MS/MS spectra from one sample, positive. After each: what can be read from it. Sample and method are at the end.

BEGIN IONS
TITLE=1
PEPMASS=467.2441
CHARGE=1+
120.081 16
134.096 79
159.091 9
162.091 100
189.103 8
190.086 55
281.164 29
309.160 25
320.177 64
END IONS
C29H31N4O2+; most likely C29H30N4O2 as [M+H]+. No structure assigned. Confidence 0.88. RT 8.2 min.
Peaks: 320.177 C22H24O2+• | 309.160 C19H21N2O2+ (loss of C10H10N2) | 281.164 C18H21N2O+ (loss of C11H10N2O) | 190.086 C11H12NO2+ | 189.103 C11H13N2O+ | 162.091 C10H12NO+ | 159.091 C10H11N2+ | 134.096 C9H12N+ | 120.081 C8H10N+
Candidates for C29H30N4O2 [M+H]+, with the chance of each: CN(C(=O)C(N)Cc1ccccc1)C(Cc1ccccc1)C(=O)NC=Cc1c[nH]c2ccccc12 (in silico) 20% | none of these 80%

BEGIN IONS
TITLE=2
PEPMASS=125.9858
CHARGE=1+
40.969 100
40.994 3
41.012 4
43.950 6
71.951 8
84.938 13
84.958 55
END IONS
Reads as inorganic or metal-containing ion. Confidence 0.80. RT 8.2 min.

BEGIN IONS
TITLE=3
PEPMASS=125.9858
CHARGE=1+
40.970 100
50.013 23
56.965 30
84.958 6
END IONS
Reads as inorganic or metal-containing ion. Confidence 0.65. RT 8.2 min.

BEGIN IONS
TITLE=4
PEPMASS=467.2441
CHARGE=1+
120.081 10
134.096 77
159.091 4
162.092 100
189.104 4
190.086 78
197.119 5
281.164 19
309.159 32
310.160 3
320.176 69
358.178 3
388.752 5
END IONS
C29H31N4O2+; most likely C29H30N4O2 as [M+H]+. No structure assigned. Confidence 0.88. RT 8.2 min.
Peaks: 309.159 C19H21N2O2+ (loss of C10H10N2) | 281.164 C18H21N2O+ (loss of C11H10N2O) | 190.086 C11H12NO2+ | 162.092 C10H12NO+ | 134.096 C9H12N+ | 120.081 C8H10N+
Candidates for C29H30N4O2 [M+H]+, with the chance of each: CN(C(=O)C(N)Cc1ccccc1)C(Cc1ccccc1)C(=O)NC=Cc1c[nH]c2ccccc12 (in silico) 20% | none of these 80%

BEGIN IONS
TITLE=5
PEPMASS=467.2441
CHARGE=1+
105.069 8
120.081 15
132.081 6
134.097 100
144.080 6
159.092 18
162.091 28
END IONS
Tentative composition C29H31N4O2+. This scan alone may not settle the call. Confidence 0.87. RT 8.2 min.
Peaks: 162.091 C10H12NO+ | 159.092 C10H11N2+ | 144.080 C10H10N+ | 134.097 C9H12N+ | 132.081 C9H10N+ | 120.081 C8H10N+ | 105.069 C8H9+

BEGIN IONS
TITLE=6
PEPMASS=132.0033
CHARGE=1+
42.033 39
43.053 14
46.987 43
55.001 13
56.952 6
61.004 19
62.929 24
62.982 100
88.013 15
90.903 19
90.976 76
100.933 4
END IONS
Reads as inorganic or metal-containing ion. Confidence 0.80. RT 8.2 min.

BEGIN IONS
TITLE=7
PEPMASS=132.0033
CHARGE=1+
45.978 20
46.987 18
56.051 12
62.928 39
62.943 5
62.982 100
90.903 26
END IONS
Reads as inorganic or metal-containing ion. Confidence 0.80. RT 8.2 min.

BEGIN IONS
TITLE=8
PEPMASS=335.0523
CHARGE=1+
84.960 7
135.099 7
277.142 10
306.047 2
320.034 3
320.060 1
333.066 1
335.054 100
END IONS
Tentative composition C17H12NaO6+. RT 8.2 min.

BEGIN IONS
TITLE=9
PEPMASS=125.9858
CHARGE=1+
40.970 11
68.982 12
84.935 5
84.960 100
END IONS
Reads as inorganic or metal-containing ion. Confidence 0.80. RT 8.2 min.

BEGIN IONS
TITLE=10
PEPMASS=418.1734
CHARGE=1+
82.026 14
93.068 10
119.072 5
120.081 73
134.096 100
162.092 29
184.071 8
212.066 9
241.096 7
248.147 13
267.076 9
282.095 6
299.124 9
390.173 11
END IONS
C22H25N3NaO4+; most likely C22H25N3O4 as [M+Na]+. No structure assigned. Likely class: Carboxylic acids and derivatives. This scan alone may not settle the call. Confidence 0.90. RT 8.2 min.
Peaks: 299.124 C16H20NaO4+ (loss of C6H5N3) | 241.096 C14H13N2O2+ (loss of C8H12NNaO2) | 212.066 C8H10N3O4+ | 184.071 C7H10N3O3+ | 162.092 C10H12NO+ | 134.096 C9H12N+ | 120.081 C8H10N+ | 82.026 C2H5NNaO+

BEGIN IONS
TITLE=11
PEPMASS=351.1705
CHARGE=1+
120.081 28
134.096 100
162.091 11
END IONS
Formula candidates: C21H23N2O3+ (69% of fragment height). If right, neutral C21H22N2O3, [M+H]+. Under C21H23N2O3+: fragments: 162.091 C10H12NO+, 134.096 C9H12N+, 120.081 C8H10N+. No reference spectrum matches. RT 8.3 min.

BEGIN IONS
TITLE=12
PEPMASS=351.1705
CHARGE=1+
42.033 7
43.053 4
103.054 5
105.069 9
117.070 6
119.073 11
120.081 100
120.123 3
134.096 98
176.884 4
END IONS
Formula candidates: C21H23N2O3+ (81% of fragment height). If right, neutral C21H22N2O3, [M+H]+. Under C21H23N2O3+: fragments: 134.096 C9H12N+, 120.081 C8H10N+, 117.070 C9H9+, 105.069 C8H9+, 103.054 C8H7+, 42.033 C2H4N+. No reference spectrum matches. RT 8.3 min.

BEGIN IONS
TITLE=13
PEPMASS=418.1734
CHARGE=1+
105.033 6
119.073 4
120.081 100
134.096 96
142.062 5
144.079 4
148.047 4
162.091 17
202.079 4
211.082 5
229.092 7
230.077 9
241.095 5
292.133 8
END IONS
C22H25N3NaO4+; most likely C22H25N3O4 as [M+Na]+. No structure assigned. Likely class: Carboxylic acids and derivatives. This scan alone may not settle the call. Confidence 0.90. RT 8.3 min.
Peaks: 292.133 C19H18NO2+ (loss of C3H7N2NaO2) | 241.095 C12H14N2NaO2+ (loss of C10H11NO2) | 202.079 C5H13N3NaO4+ | 162.091 C10H12NO+ | 148.047 C5H7N3NaO+ | 144.079 C10H10N+ | 142.062 C8H9NNa+ | 134.096 C9H12N+ | 120.081 C8H10N+ | 105.033 C7H5O+

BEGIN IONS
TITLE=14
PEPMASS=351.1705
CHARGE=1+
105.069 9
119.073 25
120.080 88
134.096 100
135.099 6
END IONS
Formula candidates: C21H23N2O3+ (72% of fragment height). If right, neutral C21H22N2O3, [M+H]+. Under C21H23N2O3+: assigned ions: 134.096 C9H12N+, 120.080 C8H10N+, 105.069 C8H9+. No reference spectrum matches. RT 8.3 min.

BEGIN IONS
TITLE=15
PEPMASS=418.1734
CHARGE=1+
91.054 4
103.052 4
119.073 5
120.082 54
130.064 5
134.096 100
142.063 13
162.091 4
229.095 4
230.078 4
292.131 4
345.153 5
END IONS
C22H25N3NaO4+; most likely C22H25N3O4 as [M+Na]+. No structure assigned. Likely class: Carboxylic acids and derivatives. This scan alone may not settle the call. Confidence 0.90. RT 8.3 min.
Peaks: 230.078 C11H13NNaO3+ (loss of C11H12N2O) | 162.091 C10H12NO+ | 142.063 C8H9NNa+ | 134.096 C9H12N+ | 130.064 C9H8N+

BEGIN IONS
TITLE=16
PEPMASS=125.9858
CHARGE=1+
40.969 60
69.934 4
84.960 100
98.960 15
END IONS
Reads as inorganic or metal-containing ion. Confidence 0.80. RT 8.3 min.

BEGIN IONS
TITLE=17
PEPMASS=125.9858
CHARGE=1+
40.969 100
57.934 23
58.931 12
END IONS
Reads as inorganic or metal-containing ion. Confidence 0.65. RT 8.3 min.

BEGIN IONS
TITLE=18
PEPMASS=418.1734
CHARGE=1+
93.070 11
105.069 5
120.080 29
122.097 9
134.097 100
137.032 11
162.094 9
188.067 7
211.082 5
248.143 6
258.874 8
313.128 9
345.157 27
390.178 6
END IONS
Composition C22H25N3NaO4+; not identified further. This scan alone may not settle the call. RT 8.3 min.

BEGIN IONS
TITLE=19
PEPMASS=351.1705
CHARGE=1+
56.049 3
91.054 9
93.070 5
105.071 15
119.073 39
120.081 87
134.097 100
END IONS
Fragments with one fitting formula: 134.097 C9H12N+, 120.081 C8H10N+, 91.054 C7H7+. Formula: undetermined. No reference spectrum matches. RT 8.4 min.

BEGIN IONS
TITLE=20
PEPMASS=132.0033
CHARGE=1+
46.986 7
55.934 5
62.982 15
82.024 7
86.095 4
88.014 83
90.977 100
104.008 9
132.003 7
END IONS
Reads as inorganic or metal-containing ion. This scan alone may not settle the call. Confidence 0.78. RT 8.4 min.

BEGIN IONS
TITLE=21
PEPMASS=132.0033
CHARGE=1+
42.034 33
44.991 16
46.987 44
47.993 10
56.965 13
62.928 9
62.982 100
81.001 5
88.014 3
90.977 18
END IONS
Reads as inorganic or metal-containing ion. Confidence 0.80. RT 8.4 min.

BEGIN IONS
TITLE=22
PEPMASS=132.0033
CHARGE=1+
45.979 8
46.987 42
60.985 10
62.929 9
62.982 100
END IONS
Reads as inorganic or metal-containing ion. Confidence 0.80. RT 8.4 min.

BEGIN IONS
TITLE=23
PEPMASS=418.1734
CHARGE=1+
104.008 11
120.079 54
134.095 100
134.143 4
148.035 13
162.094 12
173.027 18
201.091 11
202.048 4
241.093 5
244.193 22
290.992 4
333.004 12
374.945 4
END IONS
C22H25N3NaO4+; most likely C22H25N3O4 as [M+Na]+. No structure assigned. Likely class: Carboxylic acids and derivatives. This scan alone may not settle the call. Confidence 0.90. RT 8.4 min.
Peaks: 241.093 C12H14N2NaO2+ (loss of C10H11NO2) | 202.048 C9H9NNaO3+ | 201.091 C13H13O2+ | 148.035 C3H6N3O4+ | 134.095 C9H12N+

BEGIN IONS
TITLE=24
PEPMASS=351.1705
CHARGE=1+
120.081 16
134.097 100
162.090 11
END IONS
Fragments with one fitting formula: 134.097 C9H12N+, 120.081 C8H10N+. Formula: undetermined. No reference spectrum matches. RT 8.4 min.

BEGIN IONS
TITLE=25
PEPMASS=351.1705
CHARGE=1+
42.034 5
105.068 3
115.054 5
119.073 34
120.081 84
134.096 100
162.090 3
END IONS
Formula candidates: C21H23N2O3+ (70% of fragment height). If right, neutral C21H22N2O3, [M+H]+. Under C21H23N2O3+: assigned ions: 134.096 C9H12N+, 120.081 C8H10N+, 115.054 C9H7+, 42.034 C2H4N+. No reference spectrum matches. RT 8.4 min.

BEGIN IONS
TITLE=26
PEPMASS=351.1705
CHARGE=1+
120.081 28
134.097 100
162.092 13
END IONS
Formula candidates: C21H23N2O3+ (72% of fragment height). If right, neutral C21H22N2O3, [M+H]+. Under C21H23N2O3+: main product ions: 162.092 C10H12NO+, 134.097 C9H12N+, 120.081 C8H10N+. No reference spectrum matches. RT 8.4 min.

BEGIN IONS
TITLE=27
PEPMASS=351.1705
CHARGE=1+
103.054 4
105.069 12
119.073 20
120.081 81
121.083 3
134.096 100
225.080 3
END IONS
Fragments with one fitting formula: 134.096 C9H12N+, 120.081 C8H10N+, 105.069 C8H9+. Formula: undetermined. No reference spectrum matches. RT 8.4 min.

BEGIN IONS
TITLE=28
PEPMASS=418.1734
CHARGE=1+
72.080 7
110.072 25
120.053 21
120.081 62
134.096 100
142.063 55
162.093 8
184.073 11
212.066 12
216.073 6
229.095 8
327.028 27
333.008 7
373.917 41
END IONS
Tentative composition C22H25N3NaO4+. Confidence 0.58. RT 8.4 min.
Peaks: 229.095 C11H14N2NaO2+ (loss of C11H11NO2) | 216.073 C9H11N3NaO2+ | 212.066 C8H10N3O4+ | 184.073 C10H11NNaO+ | 142.063 C8H9NNa+ | 134.096 C9H12N+ | 120.081 C8H10N+ | 120.053 C4H7N3Na+ | 110.072 C5H8N3+ | 72.080 C4H10N+

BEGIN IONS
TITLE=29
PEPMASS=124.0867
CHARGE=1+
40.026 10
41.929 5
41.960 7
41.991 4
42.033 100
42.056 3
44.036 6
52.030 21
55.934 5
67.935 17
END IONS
C6H10N3+; most likely C6H9N3 as [M+H]+. No structure assigned. This scan alone may not settle the call. Confidence 0.73. RT 8.4 min.
Peaks: 42.033 C2H4N+ (loss of C4H6N2)
Candidates for C6H9N3 [M+H]+, with the chance of each: benzene-1,3,5-triamine, Nc1cc(N)cc(N)c1 31% | benzene-1,2,4-triamine, Nc1ccc(N)c(N)c1 4% | 3,3'-Iminobispropanenitrile, N#CCCNCCC#N 4% | 2-amino-4,6-dimethylpyrimidine, Cc1cc(C)nc(N)n1 3% | none of these 58%

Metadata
Sample origin: Aspergillus section Flavi
MS platform: Agilent Quadrupole Time-of-Flight LC/MS
Preparation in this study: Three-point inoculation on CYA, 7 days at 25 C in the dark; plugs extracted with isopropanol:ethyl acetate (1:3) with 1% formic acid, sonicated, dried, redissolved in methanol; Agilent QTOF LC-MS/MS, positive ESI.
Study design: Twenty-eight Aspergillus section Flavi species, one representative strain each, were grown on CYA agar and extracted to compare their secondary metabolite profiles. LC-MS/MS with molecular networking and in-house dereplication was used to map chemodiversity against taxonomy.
Time: 7 days
Extract: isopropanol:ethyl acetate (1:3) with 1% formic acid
Material: agar culture plugs
Medium: Czapek yeast agar (CYA)
Dataset: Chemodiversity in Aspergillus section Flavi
